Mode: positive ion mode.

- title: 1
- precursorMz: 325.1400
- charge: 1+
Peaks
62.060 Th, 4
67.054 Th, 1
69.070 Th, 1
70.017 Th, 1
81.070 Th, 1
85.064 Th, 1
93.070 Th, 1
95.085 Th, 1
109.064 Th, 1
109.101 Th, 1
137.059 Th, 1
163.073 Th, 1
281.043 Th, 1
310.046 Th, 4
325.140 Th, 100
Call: Ion formula C18H22NaO4+; adduct and structure open. Another ion of the same compound would help confirm this. Retention time: 335 s.

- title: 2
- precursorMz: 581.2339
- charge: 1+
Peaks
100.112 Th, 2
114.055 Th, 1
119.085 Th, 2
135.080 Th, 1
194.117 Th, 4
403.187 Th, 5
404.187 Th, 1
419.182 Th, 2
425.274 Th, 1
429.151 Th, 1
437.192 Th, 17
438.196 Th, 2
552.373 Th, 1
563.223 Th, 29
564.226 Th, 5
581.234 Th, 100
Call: Best ion formula, uncertain: C30H38NaO10+. (p = 0.51). Retention time: 335 s.
Peaks: 119.085: C9H11+ | 135.080: C9H11O+ | 403.187: C24H28NaO4+ (loss of C6H10O6) | 419.182: C24H28NaO5+ (loss of C6H10O5) | 437.192: C24H30NaO6+ (loss of C6H8O4) | 563.223: C30H36NaO9+ (loss of H2O) | 581.234: precursor

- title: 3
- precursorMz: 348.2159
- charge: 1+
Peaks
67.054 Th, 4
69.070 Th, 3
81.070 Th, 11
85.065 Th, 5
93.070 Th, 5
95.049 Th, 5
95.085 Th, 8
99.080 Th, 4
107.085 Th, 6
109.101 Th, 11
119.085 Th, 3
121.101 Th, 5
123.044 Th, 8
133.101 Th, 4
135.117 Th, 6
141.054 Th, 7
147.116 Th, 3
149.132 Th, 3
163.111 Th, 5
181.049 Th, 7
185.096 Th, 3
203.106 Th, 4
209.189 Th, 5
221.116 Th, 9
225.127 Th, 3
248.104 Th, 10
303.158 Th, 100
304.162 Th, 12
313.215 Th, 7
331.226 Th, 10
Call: Best ion formula, uncertain: C20H30NO4+. (p = 0.59). Retention time: 336 s.
Peaks: 81.070: C6H9+ | 85.065: C5H9O+ | 93.070: C7H9+ | 95.049: C6H7O+ | 95.085: C7H11+ | 107.085: C8H11+ | 109.101: C8H13+ | 123.044: C7H7O2+ | 133.101: C10H13+ | 135.117: C10H15+ | 141.054: C7H9O3+ | 163.111: C11H15O+ (loss of C9H15NO3) | 181.049: C9H9O4+ (loss of C11H21N) | 203.106: C13H15O2+ (loss of C7H15NO2) | 209.189: C14H25O+ (loss of C6H5NO3) | 221.116: C13H17O3+ (loss of C7H13NO) | 303.158: C18H23O4+ (loss of C2H7N)

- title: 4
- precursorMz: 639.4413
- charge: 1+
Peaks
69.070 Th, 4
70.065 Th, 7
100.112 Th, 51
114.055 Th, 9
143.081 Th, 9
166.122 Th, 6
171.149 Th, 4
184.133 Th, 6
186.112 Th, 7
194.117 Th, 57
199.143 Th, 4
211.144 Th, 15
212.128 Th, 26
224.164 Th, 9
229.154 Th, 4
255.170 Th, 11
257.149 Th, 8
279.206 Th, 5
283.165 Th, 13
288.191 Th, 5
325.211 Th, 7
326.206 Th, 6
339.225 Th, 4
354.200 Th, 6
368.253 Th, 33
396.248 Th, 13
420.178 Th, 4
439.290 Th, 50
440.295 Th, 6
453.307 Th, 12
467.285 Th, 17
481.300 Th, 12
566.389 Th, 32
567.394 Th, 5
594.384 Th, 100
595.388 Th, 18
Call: Candidate ion formulas, none certain: C32H59N6O7+ 0.09. Losses from the precursor: C2H7N to 594.384. Low-mass fragments fit 166.122 C10H16NO+, 143.081 C6H11N2O2+, 114.055 C5H8NO2+, 100.112 C6H14N+, 70.065 C4H8N+. Retention time: 336 s.

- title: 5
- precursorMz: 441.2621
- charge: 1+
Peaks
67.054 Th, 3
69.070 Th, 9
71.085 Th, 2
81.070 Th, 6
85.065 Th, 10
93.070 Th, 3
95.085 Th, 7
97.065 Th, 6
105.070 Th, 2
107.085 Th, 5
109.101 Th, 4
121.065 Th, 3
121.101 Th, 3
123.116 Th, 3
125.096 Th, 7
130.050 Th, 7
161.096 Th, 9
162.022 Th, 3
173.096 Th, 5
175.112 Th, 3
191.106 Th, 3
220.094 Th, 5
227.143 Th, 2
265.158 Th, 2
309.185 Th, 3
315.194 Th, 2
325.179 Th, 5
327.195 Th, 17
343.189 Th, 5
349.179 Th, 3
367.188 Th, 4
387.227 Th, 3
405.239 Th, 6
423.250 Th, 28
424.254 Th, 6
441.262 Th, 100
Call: Ion formula C27H37O5+; adduct and structure open. (p = 0.90). Retention time: 337 s.
Peaks: 67.054: C5H7+ | 69.070: C5H9+ | 71.085: C5H11+ | 81.070: C6H9+ | 85.065: C5H9O+ | 93.070: C7H9+ | 95.085: C7H11+ | 97.065: C6H9O+ | 105.070: C8H9+ | 107.085: C8H11+ | 109.101: C8H13+ | 121.065: C8H9O+ | 123.116: C9H15+ | 125.096: C8H13O+ | 161.096: C11H13O+ | 173.096: C12H13O+ | 175.112: C12H15O+ | 191.106: C12H15O2+ | 227.143: C16H19O+ | 265.158: C19H21O+ (loss of C8H16O4) | 309.185: C21H25O2+ (loss of C6H12O3) | 315.194: C20H27O3+ (loss of C7H10O2) | 325.179: C21H25O3+ (loss of C6H12O2) | 327.195: C21H27O3+ (loss of C6H10O2) | 343.189: C21H27O4+ (loss of C6H10O) | 441.262: precursor

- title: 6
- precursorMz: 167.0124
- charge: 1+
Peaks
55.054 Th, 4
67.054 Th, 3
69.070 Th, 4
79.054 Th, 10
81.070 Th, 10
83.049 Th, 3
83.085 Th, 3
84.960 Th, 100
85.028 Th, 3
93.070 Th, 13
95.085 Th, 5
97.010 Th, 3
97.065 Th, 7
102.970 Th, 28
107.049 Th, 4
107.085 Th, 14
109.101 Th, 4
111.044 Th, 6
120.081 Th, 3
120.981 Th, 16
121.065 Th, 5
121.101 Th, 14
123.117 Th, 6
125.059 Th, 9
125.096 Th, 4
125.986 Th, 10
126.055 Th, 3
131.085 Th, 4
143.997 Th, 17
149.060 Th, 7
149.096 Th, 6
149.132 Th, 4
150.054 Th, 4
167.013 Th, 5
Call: Likely calcium adduct ion: CaC5H7N2O2+. A better scan would help confirm this. (p = 0.87). Retention time: 338 s.

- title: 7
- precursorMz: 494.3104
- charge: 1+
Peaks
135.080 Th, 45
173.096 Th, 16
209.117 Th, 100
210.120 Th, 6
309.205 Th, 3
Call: [M+NH4]+ of C27H40O7, probably CCCCOCCOCC(O)COc1ccc(C(C)(C)c2ccc(OCC(O)CO)cc2)cc1. (p = 0.78). Retention time: 340 s.
Peaks: 135.080: C9H11O+ | 173.096: C12H13O+ | 209.117: C12H17O3+ (*C(C)(C)c1ccc(OCC(O)CO)cc1)
Ranked candidates for C27H40O7 [M+NH4]+: 0.78 CCCCOCCOCC(O)COc1ccc(C(C)(C)c2ccc(OCC(O)CO)cc2)cc1 | 0.22 other

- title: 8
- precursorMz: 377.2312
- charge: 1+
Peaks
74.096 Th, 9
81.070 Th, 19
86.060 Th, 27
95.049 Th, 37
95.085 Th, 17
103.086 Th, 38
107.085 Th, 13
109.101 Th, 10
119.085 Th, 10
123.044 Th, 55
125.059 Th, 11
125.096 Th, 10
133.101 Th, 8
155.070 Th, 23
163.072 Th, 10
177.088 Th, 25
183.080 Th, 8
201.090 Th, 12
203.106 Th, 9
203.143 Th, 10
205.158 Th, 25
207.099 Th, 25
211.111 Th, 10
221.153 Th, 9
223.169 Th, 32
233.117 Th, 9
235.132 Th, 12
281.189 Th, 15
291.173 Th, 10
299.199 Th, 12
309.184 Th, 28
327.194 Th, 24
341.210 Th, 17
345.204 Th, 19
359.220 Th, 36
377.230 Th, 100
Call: C22H33O5+; most likely C22H32O5 as [M+H]+. No structure assigned. (p = 0.83). Retention time: 342 s.
Peaks: 81.070: C6H9+ | 95.049: C6H7O+ | 95.085: C7H11+ | 107.085: C8H11+ | 109.101: C8H13+ | 119.085: C9H11+ | 123.044: C7H7O2+ | 125.059: C7H9O2+ | 125.096: C8H13O+ | 133.101: C10H13+ | 155.070: C8H11O3+ | 183.080: C13H11O+ (loss of C9H22O4) | 201.090: C13H13O2+ (loss of C9H20O3) | 203.106: C13H15O2+ (loss of C9H18O3) | 203.143: C14H19O+ (loss of C8H14O4) | 205.158: C14H21O+ (loss of C8H12O4) | 221.153: C14H21O2+ (loss of C8H12O3) | 223.169: C14H23O2+ (loss of C8H10O3) | 233.117: C14H17O3+ (loss of C8H16O2) | 235.132: C14H19O3+ (loss of C8H14O2) | 281.189: C20H25O+ (loss of C2H8O4) | 291.173: C21H23O+ (loss of CH10O4) | 299.199: C20H27O2+ (loss of C2H6O3) | 309.184: C21H25O2+ (loss of CH8O3) | 327.194: C21H27O3+ (loss of CH6O2) | 341.210: C22H29O3+ (loss of 2 H2O) | 345.204: C21H29O4+ (loss of CH4O) | 359.220: C22H31O4+ (loss of H2O) | 377.230: precursor

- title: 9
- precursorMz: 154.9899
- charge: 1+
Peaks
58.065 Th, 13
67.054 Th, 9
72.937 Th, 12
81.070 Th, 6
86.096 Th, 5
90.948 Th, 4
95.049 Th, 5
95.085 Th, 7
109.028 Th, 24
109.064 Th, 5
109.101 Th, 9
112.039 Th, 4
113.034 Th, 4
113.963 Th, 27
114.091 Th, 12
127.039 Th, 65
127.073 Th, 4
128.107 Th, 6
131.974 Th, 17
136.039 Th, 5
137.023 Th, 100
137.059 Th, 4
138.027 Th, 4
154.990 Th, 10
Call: Likely iron adduct ion: FeC4H7N2O+. A better scan would help confirm this. (p = 0.91). Retention time: 343 s.

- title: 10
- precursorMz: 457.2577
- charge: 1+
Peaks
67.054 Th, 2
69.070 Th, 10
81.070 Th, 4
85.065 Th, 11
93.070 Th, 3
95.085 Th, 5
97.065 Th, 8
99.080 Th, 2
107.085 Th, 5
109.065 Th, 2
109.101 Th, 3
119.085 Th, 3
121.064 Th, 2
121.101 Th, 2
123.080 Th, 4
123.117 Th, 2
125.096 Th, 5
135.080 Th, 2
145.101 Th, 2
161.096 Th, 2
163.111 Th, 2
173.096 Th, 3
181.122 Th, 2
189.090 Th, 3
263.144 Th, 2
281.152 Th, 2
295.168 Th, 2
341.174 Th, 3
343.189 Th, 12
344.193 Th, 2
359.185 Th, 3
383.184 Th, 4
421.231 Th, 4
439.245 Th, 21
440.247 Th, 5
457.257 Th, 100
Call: Ion formula C27H37O6+; adduct and structure open. (p = 0.96). Retention time: 343 s.
Peaks: 67.054: C5H7+ | 69.070: C5H9+ | 81.070: C6H9+ | 85.065: C5H9O+ | 93.070: C7H9+ | 95.085: C7H11+ | 97.065: C6H9O+ | 99.080: C6H11O+ | 107.085: C8H11+ | 109.065: C7H9O+ | 109.101: C8H13+ | 119.085: C9H11+ | 121.064: C8H9O+ | 123.080: C8H11O+ | 123.117: C9H15+ | 125.096: C8H13O+ | 135.080: C9H11O+ | 145.101: C11H13+ | 161.096: C11H13O+ | 163.111: C11H15O+ | 173.096: C12H13O+ | 181.122: C11H17O2+ | 189.090: C12H13O2+ | 281.152: C19H21O2+ (loss of C8H16O4) | 295.168: C20H23O2+ (loss of C7H14O4) | 341.174: C21H25O4+ (loss of C6H12O2) | 343.189: C21H27O4+ (loss of C6H10O2) | 359.185: C21H27O5+ (loss of C6H10O) | 383.184: C23H27O5+ (loss of C4H10O) | 457.257: precursor
Ranked candidates for C27H36O6 [M+H]+: 0.13 20(21)-Dehydrolucidenic acid A, C=C(CCC(=O)O)C1CC(=O)C2(C)C3=C(C(=O)CC12C)C1(C)CCC(=O)C(C)(C)C1CC3O | 0.04 CC1CCC2(OC1)OC1CC3C4CC(=O)C5CC(=O)C(=O)CC5(C)C4CC(=O)C3(C)C1C2C (in silico) | 0.83 other

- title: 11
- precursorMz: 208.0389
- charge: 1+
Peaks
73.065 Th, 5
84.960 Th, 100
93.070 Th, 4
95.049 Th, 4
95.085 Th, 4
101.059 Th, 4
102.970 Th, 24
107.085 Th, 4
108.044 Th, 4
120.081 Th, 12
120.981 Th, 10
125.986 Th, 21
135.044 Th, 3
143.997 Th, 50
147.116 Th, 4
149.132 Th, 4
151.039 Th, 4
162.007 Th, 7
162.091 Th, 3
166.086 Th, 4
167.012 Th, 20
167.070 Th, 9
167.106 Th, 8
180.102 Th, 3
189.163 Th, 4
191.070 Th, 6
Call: Likely calcium adduct ion: CaC7H10N3O2+. (p = 0.63). Retention time: 344 s.

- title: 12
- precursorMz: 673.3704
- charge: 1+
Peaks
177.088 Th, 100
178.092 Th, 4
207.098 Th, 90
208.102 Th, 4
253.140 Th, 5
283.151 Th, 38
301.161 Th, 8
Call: Candidate ion formulas, none certain: C39H54NaO8+ 0.12. Retention time: 345 s.

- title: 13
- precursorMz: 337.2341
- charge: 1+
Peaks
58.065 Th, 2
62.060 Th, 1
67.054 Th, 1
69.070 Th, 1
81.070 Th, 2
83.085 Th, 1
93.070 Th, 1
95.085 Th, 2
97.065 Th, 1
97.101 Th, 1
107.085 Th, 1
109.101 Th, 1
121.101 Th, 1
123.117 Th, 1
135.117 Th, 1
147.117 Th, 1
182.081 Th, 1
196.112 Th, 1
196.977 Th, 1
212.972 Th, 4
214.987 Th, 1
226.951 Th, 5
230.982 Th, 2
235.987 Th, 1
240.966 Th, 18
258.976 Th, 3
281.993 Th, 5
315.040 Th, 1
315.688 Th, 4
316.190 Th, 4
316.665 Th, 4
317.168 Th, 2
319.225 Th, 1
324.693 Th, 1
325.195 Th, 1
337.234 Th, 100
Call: Best ion formula, uncertain: C18H34NaO4+. Retention time: 346 s.

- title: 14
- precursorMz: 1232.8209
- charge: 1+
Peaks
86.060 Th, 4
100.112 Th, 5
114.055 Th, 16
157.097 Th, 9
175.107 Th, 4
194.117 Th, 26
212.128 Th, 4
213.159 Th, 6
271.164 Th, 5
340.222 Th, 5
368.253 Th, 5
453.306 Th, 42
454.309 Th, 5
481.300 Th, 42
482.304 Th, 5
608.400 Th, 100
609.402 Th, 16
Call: C62H110N11O14+; most likely C31H53N5O7 as [2M+NH4]+. No structure assigned. Likely class: Peptidomimetics. Another ion of the same compound would help confirm this. (p = 0.92). Retention time: 346 s.
Peaks: 86.060: C4H8NO+ | 100.112: C6H14N+ | 114.055: C5H8NO2+ | 157.097: C7H13N2O2+ | 175.107: C7H15N2O3+ | 194.117: C11H16NO2+ | 213.159: C11H21N2O2+ | 271.164: C13H23N2O4+ | 340.222: C17H30N3O4+ | 368.253: C19H34N3O4+

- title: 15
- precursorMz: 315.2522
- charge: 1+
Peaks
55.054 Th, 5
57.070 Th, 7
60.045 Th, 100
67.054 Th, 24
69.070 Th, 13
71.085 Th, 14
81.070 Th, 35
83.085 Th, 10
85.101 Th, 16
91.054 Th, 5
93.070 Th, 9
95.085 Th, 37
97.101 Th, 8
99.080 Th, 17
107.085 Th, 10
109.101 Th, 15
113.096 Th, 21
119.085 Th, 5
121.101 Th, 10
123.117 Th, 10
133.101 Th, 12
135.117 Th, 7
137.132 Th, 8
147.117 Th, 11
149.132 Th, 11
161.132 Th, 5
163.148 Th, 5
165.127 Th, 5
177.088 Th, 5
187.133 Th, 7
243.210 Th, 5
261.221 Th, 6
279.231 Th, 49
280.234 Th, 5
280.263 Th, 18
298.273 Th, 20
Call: Ion formula C18H35O4+; adduct and structure open. (p = 1.00). Retention time: 347 s.
Peaks: 55.054: C4H7+ | 57.070: C4H9+ | 67.054: C5H7+ | 69.070: C5H9+ | 71.085: C5H11+ | 81.070: C6H9+ | 83.085: C6H11+ | 85.101: C6H13+ | 91.054: C7H7+ | 93.070: C7H9+ | 95.085: C7H11+ | 97.101: C7H13+ | 99.080: C6H11O+ | 107.085: C8H11+ | 109.101: C8H13+ | 113.096: C7H13O+ | 119.085: C9H11+ (loss of C9H24O4) | 123.117: C9H15+ (loss of C9H20O4) | 133.101: C10H13+ (loss of C8H22O4) | 135.117: C10H15+ (loss of C8H20O4) | 137.132: C10H17+ (loss of C8H18O4) | 147.117: C11H15+ (loss of C7H20O4) | 149.132: C11H17+ (loss of C7H18O4) | 161.132: C12H17+ (loss of C6H18O4) | 163.148: C12H19+ (loss of C6H16O4) | 165.127: C11H17O+ (loss of C7H18O3) | 187.133: C10H19O3+ (loss of C8H16O) | 243.210: C18H27+ (loss of H8O4) | 261.221: C18H29O+ (loss of 3 H2O) | 279.231: C18H31O2+ (loss of 2 H2O)

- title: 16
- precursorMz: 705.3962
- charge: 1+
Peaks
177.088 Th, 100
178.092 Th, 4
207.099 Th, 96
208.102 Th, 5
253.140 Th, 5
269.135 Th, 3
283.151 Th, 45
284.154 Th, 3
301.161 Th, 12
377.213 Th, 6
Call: Candidate ion formulas, none certain: C40H58NaO9+ 0.45. Retention time: 347 s.

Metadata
Species: Alternaria
Mass spectrometer: Q Exactive
Study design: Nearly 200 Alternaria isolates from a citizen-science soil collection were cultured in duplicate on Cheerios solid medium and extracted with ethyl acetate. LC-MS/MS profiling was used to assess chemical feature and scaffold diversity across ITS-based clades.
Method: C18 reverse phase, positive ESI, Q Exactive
Extract: ethyl acetate
Time: 3 weeks
Material: fungal culture extract
Project: Chemical and Genetic Fungal Diversity
Keywords: LCMS, ALTERNARIA
